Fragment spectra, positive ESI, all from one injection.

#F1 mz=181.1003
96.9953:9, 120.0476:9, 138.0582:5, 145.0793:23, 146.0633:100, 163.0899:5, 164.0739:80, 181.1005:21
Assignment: Ion C6H17N2O2S+, likely [M+H]+ of C6H16N2O2S; structure open. tR 35 s.
Annotated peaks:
- m/z 181.1005 C6H17N2O2S+ precursor
- m/z 164.0739 C6H14NO2S+ (NH3 lost)
- m/z 163.0899 C6H15N2OS+ (H2O lost)
- m/z 146.0633 C6H12NOS+ (H2O + NH3 lost)
- m/z 145.0793 C6H13N2S+ (2 H2O lost)
- m/z 138.0582 C4H12NO2S+ (C2H5N lost)
- m/z 120.0476 C4H10NOS+ (C2H7NO lost)

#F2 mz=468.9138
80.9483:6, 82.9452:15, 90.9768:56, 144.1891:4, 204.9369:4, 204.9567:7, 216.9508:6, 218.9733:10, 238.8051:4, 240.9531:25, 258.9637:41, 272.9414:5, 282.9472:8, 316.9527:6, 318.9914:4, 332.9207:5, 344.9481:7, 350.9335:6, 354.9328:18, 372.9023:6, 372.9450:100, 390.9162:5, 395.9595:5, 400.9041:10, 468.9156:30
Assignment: Likely inorganic or metal-containing ion. tR 35 s.

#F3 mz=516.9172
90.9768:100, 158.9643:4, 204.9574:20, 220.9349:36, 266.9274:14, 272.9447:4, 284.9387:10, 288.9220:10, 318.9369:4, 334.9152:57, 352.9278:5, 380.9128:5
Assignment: Likely inorganic or metal-containing ion. tR 36 s.

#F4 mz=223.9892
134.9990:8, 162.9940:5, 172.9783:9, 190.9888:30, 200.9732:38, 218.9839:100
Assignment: Likely metal adduct ion. tR 36 s.

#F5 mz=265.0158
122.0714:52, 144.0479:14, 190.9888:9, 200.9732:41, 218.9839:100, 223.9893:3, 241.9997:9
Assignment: Likely metal adduct ion. tR 36 s.

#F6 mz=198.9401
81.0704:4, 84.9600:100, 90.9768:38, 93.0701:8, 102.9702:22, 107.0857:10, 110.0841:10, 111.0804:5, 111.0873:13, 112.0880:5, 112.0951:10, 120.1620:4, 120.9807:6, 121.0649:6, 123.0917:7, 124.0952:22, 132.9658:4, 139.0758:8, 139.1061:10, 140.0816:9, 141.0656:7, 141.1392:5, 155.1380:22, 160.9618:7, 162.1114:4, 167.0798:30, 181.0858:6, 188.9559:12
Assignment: Likely inorganic or metal-containing ion. This scan alone may not settle the call. tR 36 s.

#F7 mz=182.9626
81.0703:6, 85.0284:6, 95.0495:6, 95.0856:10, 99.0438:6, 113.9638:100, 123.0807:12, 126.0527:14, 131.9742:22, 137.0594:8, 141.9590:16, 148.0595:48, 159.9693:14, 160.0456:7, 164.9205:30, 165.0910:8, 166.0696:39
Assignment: Likely inorganic or metal-containing ion. This scan alone may not settle the call. tR 37 s.

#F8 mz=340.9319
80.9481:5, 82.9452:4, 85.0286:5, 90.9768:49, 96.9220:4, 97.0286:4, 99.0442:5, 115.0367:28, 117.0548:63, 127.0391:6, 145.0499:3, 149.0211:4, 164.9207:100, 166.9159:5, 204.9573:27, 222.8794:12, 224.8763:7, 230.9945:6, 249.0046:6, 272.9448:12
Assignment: Likely inorganic or metal-containing ion. This scan alone may not settle the call. tR 37 s.

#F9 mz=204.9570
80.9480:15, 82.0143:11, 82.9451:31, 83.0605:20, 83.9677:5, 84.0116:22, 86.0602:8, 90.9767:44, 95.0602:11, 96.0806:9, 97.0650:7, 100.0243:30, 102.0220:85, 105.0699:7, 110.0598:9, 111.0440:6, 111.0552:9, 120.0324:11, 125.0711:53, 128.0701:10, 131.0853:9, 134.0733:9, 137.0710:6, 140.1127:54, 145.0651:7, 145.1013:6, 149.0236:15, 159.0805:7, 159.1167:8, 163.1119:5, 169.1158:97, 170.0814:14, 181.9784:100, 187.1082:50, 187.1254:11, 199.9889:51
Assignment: Likely inorganic or metal-containing ion. This scan alone may not settle the call. tR 37 s.

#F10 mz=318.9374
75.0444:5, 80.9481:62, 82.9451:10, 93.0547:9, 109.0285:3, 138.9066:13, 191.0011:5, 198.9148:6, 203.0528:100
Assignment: Likely inorganic or metal-containing ion. tR 38 s.

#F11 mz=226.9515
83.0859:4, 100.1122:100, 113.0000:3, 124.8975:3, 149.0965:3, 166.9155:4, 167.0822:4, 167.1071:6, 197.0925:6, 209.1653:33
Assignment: Likely inorganic or metal-containing ion. This scan alone may not settle the call. tR 38 s.

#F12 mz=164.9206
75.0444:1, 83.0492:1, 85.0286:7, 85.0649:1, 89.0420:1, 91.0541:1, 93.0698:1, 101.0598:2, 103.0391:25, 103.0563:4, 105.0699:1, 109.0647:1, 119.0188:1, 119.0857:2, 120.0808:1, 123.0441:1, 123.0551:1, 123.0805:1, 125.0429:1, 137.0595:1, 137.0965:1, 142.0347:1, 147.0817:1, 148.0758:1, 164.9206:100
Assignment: No formula scored well. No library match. tR 39 s.

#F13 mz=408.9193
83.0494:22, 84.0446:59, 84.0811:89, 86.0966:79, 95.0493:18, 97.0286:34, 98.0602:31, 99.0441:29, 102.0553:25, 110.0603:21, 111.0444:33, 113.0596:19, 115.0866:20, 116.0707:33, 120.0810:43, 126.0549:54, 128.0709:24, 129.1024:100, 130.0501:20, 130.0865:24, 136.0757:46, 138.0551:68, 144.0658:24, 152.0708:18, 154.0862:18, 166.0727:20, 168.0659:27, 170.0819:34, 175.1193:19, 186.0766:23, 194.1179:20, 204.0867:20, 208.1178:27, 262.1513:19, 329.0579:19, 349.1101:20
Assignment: Likely inorganic or metal-containing ion. This scan alone may not settle the call. tR 39 s.

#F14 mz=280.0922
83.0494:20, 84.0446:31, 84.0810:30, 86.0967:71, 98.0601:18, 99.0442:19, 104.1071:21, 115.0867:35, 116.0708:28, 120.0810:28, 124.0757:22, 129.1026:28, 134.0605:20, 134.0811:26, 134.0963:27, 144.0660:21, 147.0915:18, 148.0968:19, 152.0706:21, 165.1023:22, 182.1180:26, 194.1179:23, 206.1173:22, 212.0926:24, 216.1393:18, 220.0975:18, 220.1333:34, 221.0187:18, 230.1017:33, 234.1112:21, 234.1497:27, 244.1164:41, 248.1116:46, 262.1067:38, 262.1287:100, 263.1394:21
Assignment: The ion is C8H20NNaO6P+. This scan alone may not settle the call. tR 39 s.

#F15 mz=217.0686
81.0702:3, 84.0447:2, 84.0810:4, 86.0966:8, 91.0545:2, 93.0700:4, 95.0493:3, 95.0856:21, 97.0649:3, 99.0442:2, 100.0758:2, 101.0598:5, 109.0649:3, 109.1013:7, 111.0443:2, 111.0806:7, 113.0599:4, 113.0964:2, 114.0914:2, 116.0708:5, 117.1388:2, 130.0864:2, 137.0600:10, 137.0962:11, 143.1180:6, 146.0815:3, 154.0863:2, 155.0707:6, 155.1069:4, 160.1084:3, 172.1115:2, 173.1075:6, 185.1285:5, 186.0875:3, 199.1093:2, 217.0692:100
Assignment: Low-mass fragments fit 101.0598 C5H9O2+, 93.0700 C7H9+, 91.0545 C7H7+, 84.0447 C4H6NO+. No formula scored well. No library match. tR 40 s.

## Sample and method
Source given for the study: Ocean Environmental Samples
Mass spectrometer: Q Exactive
Study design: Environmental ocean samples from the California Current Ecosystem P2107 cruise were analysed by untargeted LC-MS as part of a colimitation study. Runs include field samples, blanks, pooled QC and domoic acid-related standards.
Run details: method: Q Exactive
Project: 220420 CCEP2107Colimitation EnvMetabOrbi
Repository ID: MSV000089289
